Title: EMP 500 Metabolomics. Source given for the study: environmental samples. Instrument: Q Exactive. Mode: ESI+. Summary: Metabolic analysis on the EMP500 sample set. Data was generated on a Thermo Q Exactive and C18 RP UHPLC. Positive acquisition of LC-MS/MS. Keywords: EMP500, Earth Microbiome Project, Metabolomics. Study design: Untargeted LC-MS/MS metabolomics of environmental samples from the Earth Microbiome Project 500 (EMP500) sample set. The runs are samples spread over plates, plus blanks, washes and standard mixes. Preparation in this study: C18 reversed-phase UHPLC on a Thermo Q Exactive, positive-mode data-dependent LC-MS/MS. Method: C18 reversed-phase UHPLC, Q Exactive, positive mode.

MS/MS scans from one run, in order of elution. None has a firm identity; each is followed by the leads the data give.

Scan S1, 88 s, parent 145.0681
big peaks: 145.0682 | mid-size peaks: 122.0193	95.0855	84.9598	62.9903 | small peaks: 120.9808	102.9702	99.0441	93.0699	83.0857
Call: Best ion formula, uncertain: C7H13OS+. Estimated probability 0.55.
Annotated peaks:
  145.0682: precursor
  95.0855: C7H11+ (H2OS lost)
  93.0699: C7H9+ (H4OS lost)
  83.0857: C6H11+ (CH2OS lost)
  62.9903: CH3OS+ (C6H10 lost)
Ranked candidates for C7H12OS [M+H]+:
  sulfinylmethylcyclohexane, O=S=CC1CCCCC1 (13%)
  4,5-dimethyl-3,6-dihydro-2H-thiopyran 1-oxide, CC1=C(C)CS(=O)CC1 (4%)
  4-ethyl-3,6-dihydro-2H-thiopyran 1-oxide, CCC1=CCS(=O)CC1 (3%)
  not listed (80%)

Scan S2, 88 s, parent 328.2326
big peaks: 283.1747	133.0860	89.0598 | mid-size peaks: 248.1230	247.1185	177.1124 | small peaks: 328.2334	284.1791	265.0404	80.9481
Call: Tentatively CCOCCOCCOCCOCCOCCOCCO (C14H30O7, [M+NH4]+). Likely class: Organooxygen compounds. Estimated probability 0.62.
Annotated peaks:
  328.2334: precursor
  283.1747: C12H27O7+ (C2H7N lost)
  177.1124: C8H17O4+
  133.0860: C6H13O3+
  89.0598: C4H9O2+
Ranked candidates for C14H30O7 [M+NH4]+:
  CCOCCOCCOCCOCCOCCOCCO (62%)
  not listed (38%)

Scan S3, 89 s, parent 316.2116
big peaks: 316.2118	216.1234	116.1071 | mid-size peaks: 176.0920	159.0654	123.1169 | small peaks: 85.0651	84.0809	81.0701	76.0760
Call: Tentatively COC(=O)CCC(=O)OCCN1C(C)(C)CC(O)CC1(C)C (C16H29NO5, [M+H]+). Estimated probability 0.66.
Annotated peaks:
  316.2118: precursor
  216.1234: C10H18NO4+
  176.0920: C7H14NO4+
  159.0654: C7H11O4+
  123.1169: C9H15+
  116.1071: C6H14NO+
  85.0651: C5H9O+
  84.0809: C5H10N+
  81.0701: C6H9+
  76.0760: C3H10NO+
Ranked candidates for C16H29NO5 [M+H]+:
  COC(=O)CCC(=O)OCCN1C(C)(C)CC(O)CC1(C)C (66%)
  C=C(CC(=O)OC)OOCCN1C(C)(C)CC(O)CC1(C)C (7%)
  COC(=O)CCC(=O)OCCN1C(C)(C)CCC(O)C1(C)C (3%)
  not listed (24%)

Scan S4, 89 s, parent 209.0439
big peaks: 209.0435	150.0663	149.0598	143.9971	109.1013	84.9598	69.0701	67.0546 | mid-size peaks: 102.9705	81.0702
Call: By mass alone: 81.0702 C6H9+, 69.0701 C5H9+, 67.0546 C5H7+. No formula scored well. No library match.

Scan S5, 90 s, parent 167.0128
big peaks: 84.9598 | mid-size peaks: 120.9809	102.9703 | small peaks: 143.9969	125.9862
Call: Reads as inorganic or metal-containing ion. Estimated probability 0.80.

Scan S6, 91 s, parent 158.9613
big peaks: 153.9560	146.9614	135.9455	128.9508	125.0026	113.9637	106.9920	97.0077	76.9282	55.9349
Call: Reads as inorganic or metal-containing ion. Estimated probability 0.80.

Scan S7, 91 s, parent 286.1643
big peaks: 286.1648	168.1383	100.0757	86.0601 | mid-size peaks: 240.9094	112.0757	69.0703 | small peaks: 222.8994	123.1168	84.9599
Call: By mass alone: 168.1383 C10H18NO+, 123.1168 C9H15+, 112.0757 C6H10NO+, 100.0757 C5H10NO+, 86.0601 C4H8NO+, 69.0703 C5H9+. Tentative formulas, best first: C14H24NO5+ (score 0.35, explains 70%). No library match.

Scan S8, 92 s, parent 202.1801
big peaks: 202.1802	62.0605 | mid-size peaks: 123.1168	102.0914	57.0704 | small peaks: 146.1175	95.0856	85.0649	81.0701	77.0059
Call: Likely 4-Hydroxy-1-(2-hydroxyethyl)-2,2,6,6-tetramethylpiperidine, CC1(C)CC(O)CC(C)(C)N1CCO (C11H23NO2, [M+H]+). Estimated probability 0.85.
Annotated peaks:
  202.1802: precursor
  146.1175: C7H16NO2+ (C4H8 lost)
  123.1168: C9H15+ (C2H9NO2 lost)
  102.0914: C5H12NO+
  95.0856: C7H11+
  85.0649: C5H9O+
  81.0701: C6H9+
  62.0605: C2H8NO+
  57.0704: C4H9+
Ranked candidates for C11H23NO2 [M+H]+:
  4-Hydroxy-1-(2-hydroxyethyl)-2,2,6,6-tetramethylpiperidine, CC1(C)CC(O)CC(C)(C)N1CCO (85%)
  not listed (15%)

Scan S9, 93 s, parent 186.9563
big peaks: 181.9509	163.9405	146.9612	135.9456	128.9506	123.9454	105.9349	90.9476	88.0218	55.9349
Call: Reads as inorganic or metal-containing ion. Estimated probability 0.80.

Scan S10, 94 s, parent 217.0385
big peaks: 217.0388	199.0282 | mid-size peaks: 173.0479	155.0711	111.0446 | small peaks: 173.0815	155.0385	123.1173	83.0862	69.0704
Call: Precursor loses H2O to 199.0282, CO2 to 173.0479. By mass alone: 111.0446 C6H7O2+, 69.0704 C5H9+. No formula scored well. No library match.

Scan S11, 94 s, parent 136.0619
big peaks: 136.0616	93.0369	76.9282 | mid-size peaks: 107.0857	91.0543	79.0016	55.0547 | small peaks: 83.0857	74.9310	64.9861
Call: Best ion formula, uncertain: C5H6N5+. This scan alone may not settle the call.

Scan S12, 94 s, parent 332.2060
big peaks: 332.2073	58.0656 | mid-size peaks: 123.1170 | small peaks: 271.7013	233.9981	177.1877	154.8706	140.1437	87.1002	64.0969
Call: By mass alone: 140.1437 C9H18N+, 123.1170 C9H15+, 58.0656 C3H8N+. Tentative formulas, best first: C16H30NO6+ (score 0.38, explains 55%). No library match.

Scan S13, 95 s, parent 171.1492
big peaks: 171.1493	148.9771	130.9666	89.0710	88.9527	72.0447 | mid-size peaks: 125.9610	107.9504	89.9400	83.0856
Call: Best ion formula, uncertain: C9H19N2O+. Some main peaks are unassigned, so the spectrum may be mixed.

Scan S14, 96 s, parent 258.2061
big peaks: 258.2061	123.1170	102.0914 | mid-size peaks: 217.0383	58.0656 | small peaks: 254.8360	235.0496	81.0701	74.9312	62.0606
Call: Ion formula C14H28NO3+; adduct and structure open. This scan alone may not settle the call. Estimated probability 0.95.
Annotated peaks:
  258.2061: precursor
  123.1170: C9H15+
  102.0914: C5H12NO+
  81.0701: C6H9+
  58.0656: C3H8N+

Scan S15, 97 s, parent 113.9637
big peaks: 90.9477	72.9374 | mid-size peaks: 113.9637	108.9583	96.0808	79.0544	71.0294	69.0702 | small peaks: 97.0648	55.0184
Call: Likely iron adduct ion: FeC2H4NO+. Estimated probability 0.97.

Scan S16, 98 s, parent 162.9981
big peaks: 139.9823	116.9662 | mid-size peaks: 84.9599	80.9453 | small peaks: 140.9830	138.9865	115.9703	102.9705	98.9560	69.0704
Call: Reads as inorganic or metal-containing ion. Estimated probability 0.80.

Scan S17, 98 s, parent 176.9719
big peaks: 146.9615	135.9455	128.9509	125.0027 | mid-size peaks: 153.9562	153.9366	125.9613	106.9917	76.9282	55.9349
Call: Reads as inorganic or metal-containing ion. Estimated probability 0.80.

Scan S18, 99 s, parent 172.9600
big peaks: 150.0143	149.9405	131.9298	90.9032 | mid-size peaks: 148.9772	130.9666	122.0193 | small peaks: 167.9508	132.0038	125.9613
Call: Reads as inorganic or metal-containing ion. Estimated probability 0.80.

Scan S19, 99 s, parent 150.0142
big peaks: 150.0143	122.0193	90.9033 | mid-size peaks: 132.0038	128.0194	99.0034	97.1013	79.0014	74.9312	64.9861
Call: Precursor loses H2O to 132.0038, CO to 122.0193. No formula scored well. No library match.

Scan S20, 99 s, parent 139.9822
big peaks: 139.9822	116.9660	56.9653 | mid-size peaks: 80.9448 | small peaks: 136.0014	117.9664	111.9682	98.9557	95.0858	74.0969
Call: Reads as inorganic or metal-containing ion. This scan alone may not settle the call. Estimated probability 0.78.

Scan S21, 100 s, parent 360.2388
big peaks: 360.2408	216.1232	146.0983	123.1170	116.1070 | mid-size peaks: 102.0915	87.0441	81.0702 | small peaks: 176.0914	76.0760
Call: Tentative formulas, best first: C18H34NO6+ (score 0.57, explains 78%). Under C18H34NO6+: fragments: 216.1232 C10H18NO4+, 176.0914 C7H14NO4+, 123.1170 C9H15+, 116.1070 C6H14NO+, 102.0915 C5H12NO+, 87.0441 C4H7O2+, 81.0702 C6H9+, 76.0760 C3H10NO+. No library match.

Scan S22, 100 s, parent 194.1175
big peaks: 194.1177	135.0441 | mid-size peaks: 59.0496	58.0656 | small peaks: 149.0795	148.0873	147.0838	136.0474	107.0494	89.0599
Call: C11H16NO2+; most likely C11H16NO2 as [M]+. No structure assigned. Estimated probability 0.86.
Annotated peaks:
  194.1177: precursor
  135.0441: C8H7O2+ (C3H9N lost)
  59.0496: C3H7O+
  58.0656: C3H8N+
Ranked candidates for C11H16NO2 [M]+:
  (4-carboxyphenyl)methyl-trimethylazanium, C[N+](C)(C)Cc1ccc(C(=O)O)cc1 (57%)
  (3-carboxyphenyl)methyl-trimethylazanium, C[N+](C)(C)Cc1cccc(C(=O)O)c1 (6%)
  not listed (37%)

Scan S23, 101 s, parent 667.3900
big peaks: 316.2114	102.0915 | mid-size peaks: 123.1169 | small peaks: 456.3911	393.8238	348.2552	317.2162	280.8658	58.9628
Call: By mass alone: 123.1169 C9H15+, 102.0915 C5H12NO+. No formula scored well. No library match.

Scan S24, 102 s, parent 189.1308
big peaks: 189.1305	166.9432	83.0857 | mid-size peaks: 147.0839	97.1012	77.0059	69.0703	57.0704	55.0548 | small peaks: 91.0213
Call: C10H21OS+; most likely C10H20OS as [M+H]+. No structure assigned. Estimated probability 0.71.
Annotated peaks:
  189.1305: precursor
  147.0839: C7H15OS+ (C3H6 lost)
  97.1012: C7H13+ (C3H8OS lost)
  91.0213: C3H7OS+ (C7H14 lost)
  83.0857: C6H11+
  77.0059: C2H5OS+
  69.0703: C5H9+
  57.0704: C4H9+
  55.0548: C4H7+

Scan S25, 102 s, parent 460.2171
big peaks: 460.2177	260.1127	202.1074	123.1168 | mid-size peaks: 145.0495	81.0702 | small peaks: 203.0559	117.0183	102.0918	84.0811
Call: Best ion formula, uncertain: C21H34NO10+. Estimated probability 0.58.
Annotated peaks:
  460.2177: precursor
  260.1127: C11H18NO6+
  203.0559: C8H11O6+
  202.1074: C9H16NO4+
  145.0495: C6H9O4+
  123.1168: C9H15+
  117.0183: C4H5O4+
  102.0918: C5H12NO+
  84.0811: C5H10N+
  81.0702: C6H9+
Ranked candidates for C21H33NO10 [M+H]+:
  CC1(C)CC(OC(=O)CCC(=O)O)CC(C)(C)N1CCOC(=O)CCC(=O)OCC(=O)O (in silico) (11%)
  not listed (89%)

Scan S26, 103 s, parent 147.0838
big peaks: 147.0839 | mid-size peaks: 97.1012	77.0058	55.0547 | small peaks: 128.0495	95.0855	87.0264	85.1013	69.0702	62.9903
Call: C7H15OS+; most likely C7H14OS as [M+H]+. No structure assigned. Estimated probability 0.85.
Annotated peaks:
  147.0839: precursor
  97.1012: C7H13+ (H2OS lost)
  95.0855: C7H11+ (H4OS lost)
  87.0264: C4H7S+ (C3H8O lost)
  85.1013: C6H13+ (CH2OS lost)
  77.0058: C2H5OS+ (C5H10 lost)
  69.0702: C5H9+ (C2H6OS lost)
  62.9903: CH3OS+ (C6H12 lost)
  55.0547: C4H7+ (C3H8OS lost)

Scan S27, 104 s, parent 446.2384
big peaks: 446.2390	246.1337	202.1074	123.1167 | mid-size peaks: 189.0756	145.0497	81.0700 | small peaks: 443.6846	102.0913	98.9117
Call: Tentative formulas, best first: C21H36NO9+ (score 0.83, explains 74%). Under C21H36NO9+: main product ions: 246.1337 C11H20NO5+, 202.1074 C9H16NO4+, 189.0756 C8H13O5+, 145.0497 C6H9O4+, 123.1167 C9H15+, 81.0700 C6H9+. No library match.

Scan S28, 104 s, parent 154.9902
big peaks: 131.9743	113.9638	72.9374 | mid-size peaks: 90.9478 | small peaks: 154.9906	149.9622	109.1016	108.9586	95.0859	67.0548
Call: Reads as inorganic or metal-containing ion. Estimated probability 0.80.

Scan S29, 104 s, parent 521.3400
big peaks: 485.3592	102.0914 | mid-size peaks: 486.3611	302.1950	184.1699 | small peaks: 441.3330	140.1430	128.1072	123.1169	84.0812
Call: By mass alone: 123.1169 C9H15+, 102.0914 C5H12NO+. No formula scored well. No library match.

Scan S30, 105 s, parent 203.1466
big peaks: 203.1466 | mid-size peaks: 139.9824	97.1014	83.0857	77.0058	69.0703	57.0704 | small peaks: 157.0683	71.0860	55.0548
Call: C11H23OS+; most likely C11H22OS as [M+H]+. No structure assigned. Estimated probability 0.74.
Annotated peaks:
  203.1466: precursor
  97.1014: C7H13+
  83.0857: C6H11+
  77.0058: C2H5OS+
  71.0860: C5H11+
  69.0703: C5H9+
  57.0704: C4H9+
  55.0548: C4H7+
Ranked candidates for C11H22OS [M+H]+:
  CCCCCCCCCCC=S=O (in silico) (14%)
  not listed (86%)

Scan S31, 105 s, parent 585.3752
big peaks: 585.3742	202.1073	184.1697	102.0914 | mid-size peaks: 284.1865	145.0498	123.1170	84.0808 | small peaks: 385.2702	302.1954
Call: Best ion formula, uncertain: C30H53N2O9+. Estimated probability 0.69.
Annotated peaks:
  585.3742: precursor
  385.2702: C20H37N2O5+
  302.1954: C15H28NO5+
  284.1865: C15H26NO4+
  202.1073: C9H16NO4+
  184.1697: C11H22NO+
  145.0498: C6H9O4+
  123.1170: C9H15+
  102.0914: C5H12NO+
  84.0808: C5H10N+
Ranked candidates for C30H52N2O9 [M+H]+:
  CC1(C)CC(OC(=O)CCC(=O)OC2CC(C)(C)N(CCOC(=O)CCC(=O)O)C(C)(C)C2)CC(C)(C)N1CCO (in silico) (10%)
  not listed (90%)

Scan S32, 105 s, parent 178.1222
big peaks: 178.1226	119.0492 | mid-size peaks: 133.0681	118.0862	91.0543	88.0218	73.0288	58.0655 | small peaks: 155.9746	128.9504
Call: Ion formula C11H16NO+; adduct and structure open.

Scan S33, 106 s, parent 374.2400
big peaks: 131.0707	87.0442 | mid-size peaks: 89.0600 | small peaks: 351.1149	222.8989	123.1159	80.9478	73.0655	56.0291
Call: Best ion formula, uncertain: C15H36NO9+. Estimated probability 0.66.
Annotated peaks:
  131.0707: C6H11O3+
  89.0600: C4H9O2+
  87.0442: C4H7O2+
  73.0655: C4H9O+
Ranked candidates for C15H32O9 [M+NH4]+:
  COC(O)COCCOCCOCCOCCOCCOCCO (41%)
  not listed (59%)

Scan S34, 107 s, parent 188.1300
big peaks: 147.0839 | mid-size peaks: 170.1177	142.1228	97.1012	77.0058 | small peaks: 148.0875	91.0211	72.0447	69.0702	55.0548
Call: By mass alone: 170.1177 C9H16NO2+, 142.1228 C8H16NO+, 97.1012 C7H13+, 55.0548 C4H7+. No formula scored well. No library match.
